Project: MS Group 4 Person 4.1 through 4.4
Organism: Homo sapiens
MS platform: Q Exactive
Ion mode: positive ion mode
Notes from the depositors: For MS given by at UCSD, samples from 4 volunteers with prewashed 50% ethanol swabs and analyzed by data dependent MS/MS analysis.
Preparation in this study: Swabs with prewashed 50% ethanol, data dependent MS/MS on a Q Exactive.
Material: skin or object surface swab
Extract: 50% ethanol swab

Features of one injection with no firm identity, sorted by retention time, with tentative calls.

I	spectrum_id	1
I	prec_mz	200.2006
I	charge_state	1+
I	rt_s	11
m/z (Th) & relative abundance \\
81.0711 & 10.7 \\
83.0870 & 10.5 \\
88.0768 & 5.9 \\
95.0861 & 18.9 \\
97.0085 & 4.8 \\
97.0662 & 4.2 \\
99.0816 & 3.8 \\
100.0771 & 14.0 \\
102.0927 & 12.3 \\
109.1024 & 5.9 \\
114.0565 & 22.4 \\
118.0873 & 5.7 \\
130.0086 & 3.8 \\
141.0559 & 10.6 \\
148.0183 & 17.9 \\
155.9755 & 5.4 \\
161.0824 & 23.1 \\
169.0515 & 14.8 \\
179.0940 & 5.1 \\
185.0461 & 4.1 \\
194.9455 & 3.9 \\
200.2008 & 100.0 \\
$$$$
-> The ion is C12H26NO+. This scan alone may not settle the call.

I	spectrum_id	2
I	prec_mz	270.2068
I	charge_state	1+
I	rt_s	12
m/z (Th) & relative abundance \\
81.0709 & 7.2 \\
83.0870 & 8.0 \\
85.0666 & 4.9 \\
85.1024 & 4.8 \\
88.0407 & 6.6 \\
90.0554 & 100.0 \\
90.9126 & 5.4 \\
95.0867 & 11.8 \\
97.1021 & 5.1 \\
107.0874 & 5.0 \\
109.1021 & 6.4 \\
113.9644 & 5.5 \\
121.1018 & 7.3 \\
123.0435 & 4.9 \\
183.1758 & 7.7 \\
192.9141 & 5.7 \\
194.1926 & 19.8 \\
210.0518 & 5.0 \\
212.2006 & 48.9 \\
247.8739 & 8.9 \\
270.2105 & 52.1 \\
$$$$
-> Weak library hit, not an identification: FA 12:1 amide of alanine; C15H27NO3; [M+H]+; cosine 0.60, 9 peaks. Candidate ion formulas, none certain: C15H28NO3+ (47% of fragment height). Top candidate: [M+H]+ of C15H27NO3. If C15H28NO3+: assigned ions: 212.2006 C13H26NO+, 183.1758 C12H23O+, 123.0435 C7H7O2+, 121.1018 C9H13+, 109.1021 C8H13+, 97.1021 C7H13+, 95.0867 C7H11+, 90.0554 C3H8NO2+, 85.1024 C6H13+, 81.0709 C6H9+.

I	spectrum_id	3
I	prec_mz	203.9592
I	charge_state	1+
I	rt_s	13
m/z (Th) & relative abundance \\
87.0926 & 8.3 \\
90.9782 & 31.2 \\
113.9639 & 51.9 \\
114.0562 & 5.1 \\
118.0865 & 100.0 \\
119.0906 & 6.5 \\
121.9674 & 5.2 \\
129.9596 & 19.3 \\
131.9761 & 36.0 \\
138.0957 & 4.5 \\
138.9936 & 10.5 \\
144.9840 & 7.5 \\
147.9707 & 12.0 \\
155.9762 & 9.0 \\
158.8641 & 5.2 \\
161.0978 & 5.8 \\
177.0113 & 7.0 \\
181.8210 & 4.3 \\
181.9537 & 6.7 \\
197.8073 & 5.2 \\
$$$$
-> Likely inorganic or metal-containing ion. Estimated probability 0.80.

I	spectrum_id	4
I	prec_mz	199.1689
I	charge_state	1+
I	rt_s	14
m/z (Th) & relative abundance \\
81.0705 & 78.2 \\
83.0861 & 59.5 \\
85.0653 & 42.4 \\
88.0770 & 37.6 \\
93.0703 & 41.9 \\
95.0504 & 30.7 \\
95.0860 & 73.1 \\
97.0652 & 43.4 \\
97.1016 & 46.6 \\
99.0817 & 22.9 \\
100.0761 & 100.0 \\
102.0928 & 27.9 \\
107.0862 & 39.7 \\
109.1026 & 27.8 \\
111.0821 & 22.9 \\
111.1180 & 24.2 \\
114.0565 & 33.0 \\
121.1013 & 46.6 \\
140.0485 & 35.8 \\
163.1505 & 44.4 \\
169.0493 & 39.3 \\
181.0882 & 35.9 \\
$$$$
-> The ion is C12H23O2+. Estimated probability 0.92.
Annotated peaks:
81.0705: C6H9+
83.0861: C6H11+
85.0653: C5H9O+
93.0703: C7H9+
95.0504: C6H7O+
95.0860: C7H11+
97.0652: C6H9O+
97.1016: C7H13+
99.0817: C6H11O+
107.0862: C8H11+ loss of C4H12O2
111.1180: C8H15+ loss of C4H8O2
121.1013: C9H13+ loss of C3H10O2

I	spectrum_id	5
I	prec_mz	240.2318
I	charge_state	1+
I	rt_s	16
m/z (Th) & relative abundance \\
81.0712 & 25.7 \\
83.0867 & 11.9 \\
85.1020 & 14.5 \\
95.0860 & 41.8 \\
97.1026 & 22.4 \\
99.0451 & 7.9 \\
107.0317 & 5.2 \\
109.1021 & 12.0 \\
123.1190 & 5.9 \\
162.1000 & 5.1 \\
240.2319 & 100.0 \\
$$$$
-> Ion formula probably C15H30NO+. Estimated probability 0.51.
Annotated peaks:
83.0867: C6H11+
85.1020: C6H13+
95.0860: C7H11+
109.1021: C8H13+
240.2319: C15H30NO+ (precursor)

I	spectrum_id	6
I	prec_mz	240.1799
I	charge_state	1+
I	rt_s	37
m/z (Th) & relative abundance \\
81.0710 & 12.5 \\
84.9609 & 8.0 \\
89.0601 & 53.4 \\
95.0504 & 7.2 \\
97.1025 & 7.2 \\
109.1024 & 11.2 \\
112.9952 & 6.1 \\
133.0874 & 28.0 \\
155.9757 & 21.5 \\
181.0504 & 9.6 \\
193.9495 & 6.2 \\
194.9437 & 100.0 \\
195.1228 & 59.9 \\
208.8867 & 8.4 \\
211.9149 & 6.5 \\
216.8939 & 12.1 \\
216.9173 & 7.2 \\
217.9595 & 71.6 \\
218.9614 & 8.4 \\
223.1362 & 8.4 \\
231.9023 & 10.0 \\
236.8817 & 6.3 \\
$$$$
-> Ion C10H26NO5+, likely [M+NH4]+ of C10H22O5; structure open. Some main peaks are unassigned, so the spectrum may be mixed.

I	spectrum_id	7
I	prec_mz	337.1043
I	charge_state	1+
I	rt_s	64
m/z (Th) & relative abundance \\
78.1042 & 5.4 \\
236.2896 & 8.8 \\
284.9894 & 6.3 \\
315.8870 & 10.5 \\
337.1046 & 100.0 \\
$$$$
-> The ion is C18H18NaO5+. Another ion of the same compound would help confirm this.

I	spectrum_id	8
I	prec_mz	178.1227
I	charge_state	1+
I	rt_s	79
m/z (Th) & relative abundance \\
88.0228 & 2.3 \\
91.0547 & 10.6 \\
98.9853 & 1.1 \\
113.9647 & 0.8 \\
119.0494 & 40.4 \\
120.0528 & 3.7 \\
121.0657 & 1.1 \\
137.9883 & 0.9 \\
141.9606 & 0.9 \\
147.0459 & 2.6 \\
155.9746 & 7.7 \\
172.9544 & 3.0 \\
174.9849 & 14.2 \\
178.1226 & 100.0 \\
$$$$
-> Ion formula probably C11H16NO+. Estimated probability 0.87.
Annotated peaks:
91.0547: C7H7+ loss of C4H9NO
119.0494: C8H7O+ loss of C3H9N
178.1226: C11H16NO+ (precursor)

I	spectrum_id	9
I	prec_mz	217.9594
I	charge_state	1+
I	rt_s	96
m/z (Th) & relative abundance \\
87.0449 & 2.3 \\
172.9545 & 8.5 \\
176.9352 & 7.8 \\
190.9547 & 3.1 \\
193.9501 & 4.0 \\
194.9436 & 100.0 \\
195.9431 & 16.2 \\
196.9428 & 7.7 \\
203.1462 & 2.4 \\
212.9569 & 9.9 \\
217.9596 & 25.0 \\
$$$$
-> Likely inorganic or metal-containing ion. Estimated probability 0.80.

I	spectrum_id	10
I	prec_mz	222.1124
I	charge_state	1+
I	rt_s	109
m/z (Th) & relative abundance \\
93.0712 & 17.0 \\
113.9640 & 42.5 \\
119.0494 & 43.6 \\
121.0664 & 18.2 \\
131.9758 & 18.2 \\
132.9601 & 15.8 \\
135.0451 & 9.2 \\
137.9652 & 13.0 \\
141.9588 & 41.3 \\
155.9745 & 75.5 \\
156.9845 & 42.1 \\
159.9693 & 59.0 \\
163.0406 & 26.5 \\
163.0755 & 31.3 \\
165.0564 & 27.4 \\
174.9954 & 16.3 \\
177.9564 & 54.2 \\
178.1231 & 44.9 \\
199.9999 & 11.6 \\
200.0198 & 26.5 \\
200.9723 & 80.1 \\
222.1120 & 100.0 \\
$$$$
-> The ion is C12H16NO3+. This scan alone may not settle the call. Some main peaks are unassigned, so the spectrum may be mixed.

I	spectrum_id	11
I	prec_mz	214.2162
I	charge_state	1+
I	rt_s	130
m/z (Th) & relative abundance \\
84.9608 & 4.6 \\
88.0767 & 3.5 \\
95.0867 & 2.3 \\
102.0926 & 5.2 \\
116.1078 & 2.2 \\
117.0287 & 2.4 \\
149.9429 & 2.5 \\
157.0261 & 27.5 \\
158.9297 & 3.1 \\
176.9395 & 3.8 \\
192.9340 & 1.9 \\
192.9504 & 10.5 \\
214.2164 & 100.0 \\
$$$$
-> Ion formula probably C13H28NO+. The call may need more than this one scan.

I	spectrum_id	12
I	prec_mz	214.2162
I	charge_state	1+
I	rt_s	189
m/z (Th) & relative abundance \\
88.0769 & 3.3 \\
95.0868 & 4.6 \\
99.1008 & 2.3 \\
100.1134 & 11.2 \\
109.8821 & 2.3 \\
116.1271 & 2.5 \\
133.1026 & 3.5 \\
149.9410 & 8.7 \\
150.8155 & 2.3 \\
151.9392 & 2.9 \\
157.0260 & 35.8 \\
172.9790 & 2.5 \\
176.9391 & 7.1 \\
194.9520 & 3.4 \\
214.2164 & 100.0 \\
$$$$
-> Ion formula probably C13H28NO+. The call may need more than this one scan.

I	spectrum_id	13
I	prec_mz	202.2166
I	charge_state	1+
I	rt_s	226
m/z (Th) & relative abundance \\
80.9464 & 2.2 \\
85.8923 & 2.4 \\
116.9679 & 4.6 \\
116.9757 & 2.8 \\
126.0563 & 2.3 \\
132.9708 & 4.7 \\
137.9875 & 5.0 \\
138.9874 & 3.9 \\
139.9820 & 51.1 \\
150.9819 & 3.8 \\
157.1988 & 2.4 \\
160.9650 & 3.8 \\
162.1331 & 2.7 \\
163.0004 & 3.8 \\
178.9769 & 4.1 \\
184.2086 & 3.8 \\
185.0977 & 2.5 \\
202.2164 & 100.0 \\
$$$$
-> Ion formula probably C12H28NO+. This scan alone may not settle the call.

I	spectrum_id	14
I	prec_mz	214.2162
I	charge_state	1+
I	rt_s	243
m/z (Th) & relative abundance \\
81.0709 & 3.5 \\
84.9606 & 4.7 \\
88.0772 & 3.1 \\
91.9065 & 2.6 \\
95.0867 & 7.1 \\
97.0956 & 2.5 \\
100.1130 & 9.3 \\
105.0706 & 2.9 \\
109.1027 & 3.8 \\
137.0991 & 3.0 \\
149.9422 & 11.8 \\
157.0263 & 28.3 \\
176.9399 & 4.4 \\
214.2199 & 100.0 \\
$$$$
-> Low-mass fragments fit 100.1130 C6H14N+.

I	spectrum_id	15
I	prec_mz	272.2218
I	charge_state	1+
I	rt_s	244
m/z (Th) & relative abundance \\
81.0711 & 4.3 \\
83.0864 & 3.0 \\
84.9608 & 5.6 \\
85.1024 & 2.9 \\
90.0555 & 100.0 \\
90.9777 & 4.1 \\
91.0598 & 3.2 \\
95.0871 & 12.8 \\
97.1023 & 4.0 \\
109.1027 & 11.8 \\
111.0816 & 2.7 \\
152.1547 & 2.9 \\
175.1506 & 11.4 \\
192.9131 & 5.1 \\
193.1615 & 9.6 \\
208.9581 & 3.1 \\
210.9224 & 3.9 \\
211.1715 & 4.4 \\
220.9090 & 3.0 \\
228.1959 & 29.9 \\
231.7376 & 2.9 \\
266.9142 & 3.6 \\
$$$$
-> Tentatively 2-(dodecanoylamino)propanoic acid, CCCCCCCCCCCC(=O)NC(C)C(=O)O or a related isomer (C15H29NO3, [M+H]+). Likely class: Carboxylic acids and derivatives. This scan alone may not settle the call. Estimated probability 0.59.
Annotated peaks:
81.0711: C6H9+
90.0555: C3H8NO2+
97.1023: C7H13+
228.1959: C13H26NO2+ loss of C2H4O

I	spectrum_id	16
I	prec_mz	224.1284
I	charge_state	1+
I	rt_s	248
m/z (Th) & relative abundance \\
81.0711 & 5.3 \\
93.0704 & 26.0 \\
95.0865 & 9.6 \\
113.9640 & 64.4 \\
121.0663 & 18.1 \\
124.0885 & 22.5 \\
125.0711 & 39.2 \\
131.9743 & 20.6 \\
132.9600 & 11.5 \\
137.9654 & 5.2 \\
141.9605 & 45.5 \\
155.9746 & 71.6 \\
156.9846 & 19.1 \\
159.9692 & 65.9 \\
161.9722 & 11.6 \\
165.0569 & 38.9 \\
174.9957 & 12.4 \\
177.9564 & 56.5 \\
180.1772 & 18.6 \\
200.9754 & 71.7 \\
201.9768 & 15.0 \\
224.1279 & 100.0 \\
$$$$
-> Ion formula probably C12H18NO3+. The call may need more than this one scan. Some main peaks are unassigned, so the spectrum may be mixed.

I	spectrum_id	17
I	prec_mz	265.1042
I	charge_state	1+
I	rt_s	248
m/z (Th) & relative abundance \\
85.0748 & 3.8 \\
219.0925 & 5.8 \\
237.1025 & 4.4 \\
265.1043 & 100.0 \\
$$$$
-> Ion formula probably C12H18NaO5+. This scan alone may not settle the call.

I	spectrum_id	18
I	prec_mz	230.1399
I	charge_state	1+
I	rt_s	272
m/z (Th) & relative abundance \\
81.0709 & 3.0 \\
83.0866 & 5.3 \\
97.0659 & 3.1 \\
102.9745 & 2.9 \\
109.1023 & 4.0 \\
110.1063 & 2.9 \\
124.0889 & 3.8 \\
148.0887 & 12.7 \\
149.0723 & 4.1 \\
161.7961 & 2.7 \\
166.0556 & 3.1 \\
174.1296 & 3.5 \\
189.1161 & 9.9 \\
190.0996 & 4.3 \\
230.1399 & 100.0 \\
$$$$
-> The ion is C12H16N5+. This scan alone may not settle the call.

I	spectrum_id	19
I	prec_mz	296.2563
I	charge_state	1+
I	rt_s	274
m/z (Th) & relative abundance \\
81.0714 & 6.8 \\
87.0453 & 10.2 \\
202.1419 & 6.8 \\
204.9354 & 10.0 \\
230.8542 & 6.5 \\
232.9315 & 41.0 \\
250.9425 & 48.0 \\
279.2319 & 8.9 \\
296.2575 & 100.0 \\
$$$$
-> Ion formula probably C16H35NNaO2+. Another ion of the same compound would help confirm this.

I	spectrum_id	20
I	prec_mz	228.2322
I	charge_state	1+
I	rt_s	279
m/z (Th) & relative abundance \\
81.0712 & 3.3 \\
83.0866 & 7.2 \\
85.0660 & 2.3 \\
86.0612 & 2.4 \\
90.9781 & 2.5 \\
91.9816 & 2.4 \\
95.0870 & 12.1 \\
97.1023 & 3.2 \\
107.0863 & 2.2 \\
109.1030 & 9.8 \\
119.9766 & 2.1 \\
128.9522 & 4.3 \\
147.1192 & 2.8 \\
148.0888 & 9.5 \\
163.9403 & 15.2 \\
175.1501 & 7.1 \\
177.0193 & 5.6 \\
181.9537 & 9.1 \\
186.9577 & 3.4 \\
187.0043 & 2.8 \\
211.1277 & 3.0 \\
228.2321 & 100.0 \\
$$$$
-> The ion is C14H30NO+. This scan alone may not settle the call.

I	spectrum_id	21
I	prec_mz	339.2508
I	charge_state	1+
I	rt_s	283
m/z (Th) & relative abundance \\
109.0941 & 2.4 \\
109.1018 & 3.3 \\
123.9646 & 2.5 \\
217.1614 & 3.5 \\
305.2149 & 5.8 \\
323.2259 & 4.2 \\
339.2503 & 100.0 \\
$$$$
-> Ion formula probably C18H36NaO4+. This scan alone may not settle the call.

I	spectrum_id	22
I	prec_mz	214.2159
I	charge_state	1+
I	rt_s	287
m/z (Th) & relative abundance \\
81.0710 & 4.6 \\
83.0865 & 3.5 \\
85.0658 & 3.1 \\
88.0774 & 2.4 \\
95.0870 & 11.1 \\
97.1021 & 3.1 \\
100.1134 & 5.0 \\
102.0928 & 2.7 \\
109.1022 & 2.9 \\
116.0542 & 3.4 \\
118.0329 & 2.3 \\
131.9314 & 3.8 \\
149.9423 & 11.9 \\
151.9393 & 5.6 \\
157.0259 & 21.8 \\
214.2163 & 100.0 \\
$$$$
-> Low-mass fragments fit 97.1021 C7H13+, 85.0658 C5H9O+, 83.0865 C6H11+.
